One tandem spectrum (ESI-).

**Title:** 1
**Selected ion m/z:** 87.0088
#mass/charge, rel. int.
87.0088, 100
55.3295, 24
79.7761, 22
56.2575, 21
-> The ion is C3H3O3-. May be an in-source fragment. The spectrum may be mixed. Elutes at 4.7 min. Energy setting: 40.

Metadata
Instrument: Thermo Q Exactive HF-X Orbitrap
Sample metadata: run type: pooled QC; method: negative ion data-dependent MS/MS; material: Blood (serum); chromatography: HILIC; SeQuant ZIC- pHILIC (150 x 2.1mm,5um)
Title: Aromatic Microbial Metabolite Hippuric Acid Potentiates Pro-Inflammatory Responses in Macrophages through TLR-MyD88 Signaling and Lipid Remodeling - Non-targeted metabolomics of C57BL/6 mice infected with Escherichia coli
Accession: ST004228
